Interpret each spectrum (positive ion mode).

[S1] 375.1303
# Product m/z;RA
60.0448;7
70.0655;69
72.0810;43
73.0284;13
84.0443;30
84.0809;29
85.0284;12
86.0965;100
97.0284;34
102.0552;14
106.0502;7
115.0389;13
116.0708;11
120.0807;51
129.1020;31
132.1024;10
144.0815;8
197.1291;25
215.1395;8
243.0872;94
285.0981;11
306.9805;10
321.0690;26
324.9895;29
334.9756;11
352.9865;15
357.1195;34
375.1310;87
Ion C17H19N4O6+, likely [M+H]+ of C17H18N4O6; structure open. A better scan would help confirm this. It comes off at 155 s.
Possible structures for C17H18N4O6 [M+H]+ (probability): Vitamin B2 aldehyde, Cc1cc2nc3c(=O)[nH]c(=O)nc-3n(CC(O)C(O)C(O)C=O)c2cc1C 0.30; Cc1cc2nc3c(=O)[nH]c(=O)nc-3n(CC3OC(O)C(O)C3O)c2cc1C 0.11; other 0.59
Peak formulas, by exact mass: 375.1310: C17H19N4O6+ precursor; 357.1195: C17H17N4O5+ (H2O lost); 285.0981: C14H13N4O3+ (C3H6O3 lost); 243.0872: C12H11N4O2+; 144.0815: C10H10N+; 129.1020: C6H13N2O+; 120.0807: C8H10N+; 116.0708: C5H10NO2+; 115.0389: C5H7O3+; 106.0502: C3H8NO3+; 102.0552: C4H8NO2+; 97.0284: C5H5O2+; 86.0965: C5H12N+; 85.0284: C4H5O2+; 84.0809: C5H10N+; 84.0443: C4H6NO+; 73.0284: C3H5O2+; 72.0810: C4H10N+; 70.0655: C4H8N+; 60.0448: C2H6NO+

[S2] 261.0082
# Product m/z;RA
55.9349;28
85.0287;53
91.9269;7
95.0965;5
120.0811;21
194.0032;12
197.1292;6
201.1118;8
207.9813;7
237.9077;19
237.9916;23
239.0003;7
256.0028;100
Small ions: 85.0287 C4H5O2+. No formula scored well. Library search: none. It comes off at 157 s.

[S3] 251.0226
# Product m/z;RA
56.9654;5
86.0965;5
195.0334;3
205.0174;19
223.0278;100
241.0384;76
Reads as metal adduct ion. It comes off at 157 s.
